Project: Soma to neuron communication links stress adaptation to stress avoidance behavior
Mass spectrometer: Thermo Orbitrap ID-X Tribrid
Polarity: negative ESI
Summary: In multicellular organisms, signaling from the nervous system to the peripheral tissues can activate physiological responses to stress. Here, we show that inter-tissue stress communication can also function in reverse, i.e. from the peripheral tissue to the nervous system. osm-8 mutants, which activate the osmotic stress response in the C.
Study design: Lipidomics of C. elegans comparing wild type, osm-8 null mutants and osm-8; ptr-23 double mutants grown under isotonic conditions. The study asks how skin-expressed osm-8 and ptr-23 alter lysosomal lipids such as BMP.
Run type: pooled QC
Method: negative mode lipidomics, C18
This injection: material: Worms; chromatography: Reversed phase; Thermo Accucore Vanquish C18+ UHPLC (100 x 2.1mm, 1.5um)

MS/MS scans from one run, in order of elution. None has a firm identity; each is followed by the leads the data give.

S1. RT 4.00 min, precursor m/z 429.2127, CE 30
strong (>30%): 59.0137 [C2H3O2-]
medium (5-30%): 52.0008 87.0083 [C3H3O3-] 92.9481 193.0564 195.9158 239.1742 372.2278
Assignment: Tentative composition C21H33O9-. A better scan would help confirm this. Confidence 0.71. The spectrum may be mixed.

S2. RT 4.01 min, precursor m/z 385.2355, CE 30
strong (>30%): 59.0138 [C2H3O2-] 303.2326 [C20H31O2- (loss of C4H2O2)]
medium (5-30%): 57.8071 345.5794
Assignment: Tentative composition C24H33O4-. Confidence 0.71. The spectrum may be mixed.

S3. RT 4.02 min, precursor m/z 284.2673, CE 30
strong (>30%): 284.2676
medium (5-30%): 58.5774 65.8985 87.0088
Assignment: Tentative composition C18H35O2-. What was isolated is the M+1 isotope of that ion.

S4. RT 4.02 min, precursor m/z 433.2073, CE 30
strong (>30%): 59.0138 [C2H3O2-] 87.0084 [C3H3O3-] 99.0451 [C5H7O2-] 113.0608 [C6H9O2-] 121.0664 [C8H9O-] 253.2176 [C16H29O2- (loss of C4H4O8)]
medium (5-30%): 57.0343 [C3H5O-] 58.9024 73.0298 [C3H5O2-] 122.9306 414.3086
Assignment: Ion formula C20H33O10-; adduct and structure open. A better scan would help confirm this. Confidence 0.95.

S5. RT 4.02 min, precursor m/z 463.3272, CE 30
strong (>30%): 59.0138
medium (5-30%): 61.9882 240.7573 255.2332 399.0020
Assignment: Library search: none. Tentative formulas, best first: C24H47O8-, score 0.81; C25H43N4O4-, score 0.10. If C24H47O8-: assigned ions: 255.2332 C16H31O2-, 59.0138 C2H3O2-.

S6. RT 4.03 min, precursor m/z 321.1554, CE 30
strong (>30%): 59.0139 [C2H3O2-] 97.0659 [C6H9O-] 148.9545 233.7997 272.8176
Assignment: Tentative composition C14H25O8-. Confidence 0.66.

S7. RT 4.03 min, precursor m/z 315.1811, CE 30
strong (>30%): 59.0139 [C2H3O2-] 91.0222 255.2332 315.1826 [precursor]
medium (5-30%): 87.0088 [C3H3O3-] 219.8800 297.2438
Assignment: Ion formula C16H27O6-; adduct and structure open. A better scan would help confirm this. Confidence 0.97. The spectrum may be mixed.

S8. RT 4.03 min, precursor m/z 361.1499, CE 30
strong (>30%): 59.0139 [C2H3O2-] 361.1530 [precursor]
medium (5-30%): 78.5423 85.1680 133.3353 301.1633
Assignment: Tentative composition C16H25O9-. A better scan would help confirm this. Confidence 0.83. The spectrum may be mixed.
